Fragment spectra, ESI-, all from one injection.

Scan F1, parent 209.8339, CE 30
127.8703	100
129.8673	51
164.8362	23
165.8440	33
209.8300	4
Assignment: Likely inorganic or metal-containing ion. Confidence 0.80. RT 456 s.

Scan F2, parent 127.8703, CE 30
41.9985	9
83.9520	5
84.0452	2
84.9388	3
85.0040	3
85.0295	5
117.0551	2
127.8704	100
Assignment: Not annotated. The spectrum may be mixed. RT 455 s.

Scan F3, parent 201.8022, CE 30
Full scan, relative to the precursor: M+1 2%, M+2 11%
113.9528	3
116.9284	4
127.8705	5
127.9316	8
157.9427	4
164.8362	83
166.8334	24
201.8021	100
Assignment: Likely inorganic or metal-containing ion. Confidence 0.80. RT 456 s.

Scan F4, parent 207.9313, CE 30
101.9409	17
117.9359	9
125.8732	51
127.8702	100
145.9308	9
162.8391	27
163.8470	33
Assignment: Likely inorganic or metal-containing ion. Confidence 0.80. The spectrum may be mixed. RT 456 s.

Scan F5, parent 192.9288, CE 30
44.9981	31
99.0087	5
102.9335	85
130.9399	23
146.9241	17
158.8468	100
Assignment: Likely inorganic or metal-containing ion. Confidence 0.80. The spectrum may be mixed. RT 454 s.

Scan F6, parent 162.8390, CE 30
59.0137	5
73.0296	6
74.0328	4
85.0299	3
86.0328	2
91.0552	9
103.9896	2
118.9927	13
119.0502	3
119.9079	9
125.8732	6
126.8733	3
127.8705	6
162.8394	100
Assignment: Not annotated. The spectrum may be mixed. RT 456 s.

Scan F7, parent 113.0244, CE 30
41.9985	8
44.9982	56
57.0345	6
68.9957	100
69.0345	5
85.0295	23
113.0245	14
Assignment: Composition C5H5O3-; not identified further. The spectrum may be mixed. RT 455 s.

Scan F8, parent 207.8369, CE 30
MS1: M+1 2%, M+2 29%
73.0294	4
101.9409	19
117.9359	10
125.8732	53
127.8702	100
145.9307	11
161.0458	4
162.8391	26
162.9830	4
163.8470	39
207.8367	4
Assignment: Likely inorganic or metal-containing ion. Confidence 0.80. RT 455 s.

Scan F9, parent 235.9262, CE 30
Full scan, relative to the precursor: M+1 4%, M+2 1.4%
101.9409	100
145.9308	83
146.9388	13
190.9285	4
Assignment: Likely inorganic or metal-containing ion. Confidence 0.80. RT 456 s.

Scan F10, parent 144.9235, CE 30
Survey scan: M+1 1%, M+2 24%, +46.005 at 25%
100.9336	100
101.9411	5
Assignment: Likely inorganic or metal-containing ion. Confidence 0.80. RT 456 s.

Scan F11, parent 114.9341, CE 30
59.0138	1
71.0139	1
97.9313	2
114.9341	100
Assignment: Likely inorganic or metal-containing ion. This scan alone may not settle the call. Confidence 0.78. RT 455 s.

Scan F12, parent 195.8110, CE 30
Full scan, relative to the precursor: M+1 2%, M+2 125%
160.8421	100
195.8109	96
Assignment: Likely inorganic or metal-containing ion. Confidence 0.80. RT 454 s.

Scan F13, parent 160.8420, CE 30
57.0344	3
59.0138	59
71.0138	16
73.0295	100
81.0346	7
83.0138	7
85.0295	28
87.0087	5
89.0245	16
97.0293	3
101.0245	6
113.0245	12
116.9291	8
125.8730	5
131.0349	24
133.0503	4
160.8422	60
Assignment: No annotation. The spectrum may be mixed. RT 454 s.

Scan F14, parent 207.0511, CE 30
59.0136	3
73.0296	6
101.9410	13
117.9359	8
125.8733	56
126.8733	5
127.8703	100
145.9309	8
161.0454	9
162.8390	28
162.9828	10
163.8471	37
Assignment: Composition C7H11O7-; not identified further. Some main peaks are unassigned, so the spectrum may be mixed. The spectrum may be mixed. RT 455 s.

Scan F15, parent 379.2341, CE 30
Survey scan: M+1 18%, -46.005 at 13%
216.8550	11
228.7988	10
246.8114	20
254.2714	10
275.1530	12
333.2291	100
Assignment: Composition C18H35O8-; not identified further. This scan alone may not settle the call. Confidence 0.91. RT 456 s.
Peak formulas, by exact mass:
- m/z 333.2291 C17H33O6- loss of CH2O2

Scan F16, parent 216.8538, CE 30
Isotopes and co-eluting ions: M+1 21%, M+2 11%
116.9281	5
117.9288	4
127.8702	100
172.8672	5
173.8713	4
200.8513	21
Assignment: Likely inorganic or metal-containing ion. Confidence 0.80. RT 455 s.

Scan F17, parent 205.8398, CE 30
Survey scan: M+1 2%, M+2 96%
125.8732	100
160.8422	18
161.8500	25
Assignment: Likely inorganic or metal-containing ion. Confidence 0.80. RT 456 s.

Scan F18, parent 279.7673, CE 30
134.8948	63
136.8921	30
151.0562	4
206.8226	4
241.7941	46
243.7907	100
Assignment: Likely inorganic or metal-containing ion. Confidence 0.80. RT 455 s.

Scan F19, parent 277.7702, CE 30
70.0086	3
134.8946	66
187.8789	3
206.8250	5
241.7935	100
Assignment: Likely inorganic or metal-containing ion. Confidence 0.80. RT 456 s.

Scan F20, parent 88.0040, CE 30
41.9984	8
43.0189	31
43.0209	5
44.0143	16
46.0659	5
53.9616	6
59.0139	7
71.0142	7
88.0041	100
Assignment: Composition C2H2NO3-; not identified further. RT 454 s.

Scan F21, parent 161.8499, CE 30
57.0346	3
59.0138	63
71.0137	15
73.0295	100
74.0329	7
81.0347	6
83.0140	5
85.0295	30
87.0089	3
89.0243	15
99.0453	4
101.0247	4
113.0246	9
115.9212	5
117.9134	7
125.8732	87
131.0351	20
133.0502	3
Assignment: Losses from the precursor: HCl to 125.8732. RT 455 s.

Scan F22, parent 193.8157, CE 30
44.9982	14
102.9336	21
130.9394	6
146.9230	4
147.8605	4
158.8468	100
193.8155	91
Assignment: Likely inorganic or metal-containing ion. Confidence 0.80. RT 456 s.

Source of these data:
Species: Lacticaseibacillus casei
Instrument: Thermo Orbitrap Exploris 120
Material: bacterial cells
Time: 2 hours
Treatment: hydrogen peroxide oxidative stress
Method: negative ion mode, reversed phase
Dose: 1.5 mM
Genotype: evolved strain
Medium: MRS
Project: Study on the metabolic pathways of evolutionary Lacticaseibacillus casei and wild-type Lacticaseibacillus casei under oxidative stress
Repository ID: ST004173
